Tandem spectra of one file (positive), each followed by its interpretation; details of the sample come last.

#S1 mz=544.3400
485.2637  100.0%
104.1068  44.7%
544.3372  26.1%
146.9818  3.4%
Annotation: Likely the lipid LPC 20:4 (C28H50NO7P, [M+H]+). (p = 0.87). Observed at 466 s.
Assigned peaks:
- 104.1068 = C5H14NO+
- 485.2637 = C25H42O7P+ (loss of C3H9N)
- 544.3372 = precursor

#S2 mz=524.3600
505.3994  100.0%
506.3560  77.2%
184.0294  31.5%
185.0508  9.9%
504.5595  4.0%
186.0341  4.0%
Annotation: Ion formula probably C26H53NO7P+. The selected precursor is its M+2 isotope peak. Observed at 467 s.

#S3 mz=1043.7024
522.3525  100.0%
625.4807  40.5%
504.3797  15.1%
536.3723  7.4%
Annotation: Ion formula probably C52H105N2O14P2+. A better scan would help confirm this. Some main peaks are unassigned, so the spectrum may be mixed. Observed at 469 s.

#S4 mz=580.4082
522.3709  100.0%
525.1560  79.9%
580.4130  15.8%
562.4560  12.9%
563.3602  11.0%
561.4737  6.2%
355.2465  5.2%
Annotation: Ion formula probably C28H59N3O7P+. A better scan would help confirm this. Observed at 471 s.

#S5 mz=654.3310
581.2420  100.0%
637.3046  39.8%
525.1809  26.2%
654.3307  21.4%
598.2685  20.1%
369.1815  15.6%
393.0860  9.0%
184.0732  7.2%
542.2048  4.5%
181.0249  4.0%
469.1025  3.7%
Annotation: Ion formula probably C33H54NO8P2+. (p = 0.58). Observed at 475 s.
Assigned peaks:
- 181.0249 = C5H10O5P+
- 184.0732 = C5H15NO4P+
- 369.1815 = C19H30O5P+
- 393.0860 = C15H23O8P2+
- 525.1809 = C25H35O8P2+ (loss of C8H19N)
- 542.2048 = C25H38NO8P2+ (loss of C8H16)
- 581.2420 = C29H43O8P2+ (loss of C4H11N)
- 598.2685 = C29H46NO8P2+ (loss of C4H8)
- 637.3046 = C33H51O8P2+ (loss of NH3)
- 654.3307 = precursor

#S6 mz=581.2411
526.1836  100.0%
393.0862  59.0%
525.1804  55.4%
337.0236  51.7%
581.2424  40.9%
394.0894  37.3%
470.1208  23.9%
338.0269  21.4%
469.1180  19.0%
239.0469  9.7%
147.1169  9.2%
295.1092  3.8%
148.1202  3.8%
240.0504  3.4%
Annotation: Mass differences fit C4H8 to 525.1804. Low-mass fragments fit 147.1169 C11H15+. No formula scored well. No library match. Observed at 480 s.

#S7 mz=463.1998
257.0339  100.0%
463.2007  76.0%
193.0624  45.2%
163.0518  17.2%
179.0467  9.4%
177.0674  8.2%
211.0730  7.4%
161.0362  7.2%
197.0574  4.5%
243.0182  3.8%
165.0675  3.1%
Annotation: Candidate ion formulas, none certain: C21H37O7P2+, score 0.37. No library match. Observed at 482 s.

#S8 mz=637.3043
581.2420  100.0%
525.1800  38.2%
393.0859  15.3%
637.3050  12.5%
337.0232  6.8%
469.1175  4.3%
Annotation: Ion formula probably C33H51O8P2+. This ion alone may not settle the call. (p = 0.71). Observed at 483 s.
Assigned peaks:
- 337.0232 = C11H15O8P2+
- 393.0859 = C15H23O8P2+
- 469.1175 = C21H27O8P2+ (loss of C12H24)
- 525.1800 = C25H35O8P2+ (loss of C8H16)
- 581.2420 = C29H43O8P2+ (loss of C4H8)
- 637.3050 = precursor

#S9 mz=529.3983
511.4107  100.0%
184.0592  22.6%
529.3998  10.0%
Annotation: The ion is C32H53N2O4+. A better scan would help confirm this. Some main peaks are unassigned, so the spectrum may be mixed. Observed at 485 s.

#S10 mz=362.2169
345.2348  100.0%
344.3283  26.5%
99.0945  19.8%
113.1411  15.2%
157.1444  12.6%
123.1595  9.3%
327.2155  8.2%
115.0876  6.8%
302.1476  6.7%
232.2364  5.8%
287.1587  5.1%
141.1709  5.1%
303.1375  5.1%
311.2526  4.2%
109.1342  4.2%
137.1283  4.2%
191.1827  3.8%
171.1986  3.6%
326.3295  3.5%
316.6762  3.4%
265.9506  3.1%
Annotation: The ion is C17H32NO7+. A better scan would help confirm this. Observed at 490 s.

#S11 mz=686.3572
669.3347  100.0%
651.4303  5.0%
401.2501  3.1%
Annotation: Candidate ion formulas, none certain: C43H48N3O5+, score 0.64. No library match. Observed at 494 s.

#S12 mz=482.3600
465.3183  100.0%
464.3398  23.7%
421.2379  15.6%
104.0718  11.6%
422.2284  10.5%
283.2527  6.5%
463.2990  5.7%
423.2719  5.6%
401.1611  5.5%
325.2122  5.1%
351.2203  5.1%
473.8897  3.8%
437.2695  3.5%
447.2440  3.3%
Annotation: The ion is C24H53NO6P+. A better scan would help confirm this. Observed at 508 s.

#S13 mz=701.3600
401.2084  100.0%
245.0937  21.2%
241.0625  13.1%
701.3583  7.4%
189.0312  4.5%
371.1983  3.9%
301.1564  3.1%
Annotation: Ion formula probably C35H59O10P2+. (p = 0.75). Observed at 513 s.
Assigned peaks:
- 189.0312 = C7H10O4P+
- 241.0625 = C11H14O4P+
- 245.0937 = C11H18O4P+
- 401.2084 = C20H34O6P+
- 701.3583 = precursor

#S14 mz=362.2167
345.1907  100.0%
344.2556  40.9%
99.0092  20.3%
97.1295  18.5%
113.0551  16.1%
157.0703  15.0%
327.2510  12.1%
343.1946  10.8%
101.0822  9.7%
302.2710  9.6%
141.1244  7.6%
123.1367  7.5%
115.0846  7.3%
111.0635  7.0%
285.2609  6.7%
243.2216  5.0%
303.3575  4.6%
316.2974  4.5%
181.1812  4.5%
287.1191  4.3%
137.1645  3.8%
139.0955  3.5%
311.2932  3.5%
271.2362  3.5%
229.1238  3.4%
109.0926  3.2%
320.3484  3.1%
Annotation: The ion is C17H32NO7+. A better scan would help confirm this. Observed at 515 s.

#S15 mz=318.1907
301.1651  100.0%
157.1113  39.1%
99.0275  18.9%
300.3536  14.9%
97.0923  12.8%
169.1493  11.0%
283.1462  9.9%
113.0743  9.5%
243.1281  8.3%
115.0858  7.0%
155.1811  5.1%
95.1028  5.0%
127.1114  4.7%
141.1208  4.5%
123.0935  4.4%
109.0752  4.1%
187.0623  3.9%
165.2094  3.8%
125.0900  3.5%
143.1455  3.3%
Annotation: Ion formula probably C15H28NO6+. A better scan would help confirm this. (p = 0.79). Observed at 516 s.
Assigned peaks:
- 127.1114 = C8H15O+ (loss of C7H13NO5)
- 301.1651 = C15H25O6+ (loss of NH3)

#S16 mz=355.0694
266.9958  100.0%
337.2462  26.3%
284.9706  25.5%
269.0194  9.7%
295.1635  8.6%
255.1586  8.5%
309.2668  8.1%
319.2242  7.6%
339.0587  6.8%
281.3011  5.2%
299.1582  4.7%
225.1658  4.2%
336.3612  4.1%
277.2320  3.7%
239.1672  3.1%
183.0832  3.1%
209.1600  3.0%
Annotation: Likely siloxane background ion. A better scan would help confirm this. (p = 0.93). Observed at 527 s.

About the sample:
Acquired on: LTQ Velos ETD
Study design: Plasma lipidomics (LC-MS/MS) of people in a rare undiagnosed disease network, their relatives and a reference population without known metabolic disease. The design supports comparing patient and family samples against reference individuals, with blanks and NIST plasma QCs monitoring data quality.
Method: LC-MS/MS lipidomics positive mode
Run type: pooled QC
Dataset: Undiagnosed Disease Network Study Results, Plasma lipidomics and metabolomics
Keywords: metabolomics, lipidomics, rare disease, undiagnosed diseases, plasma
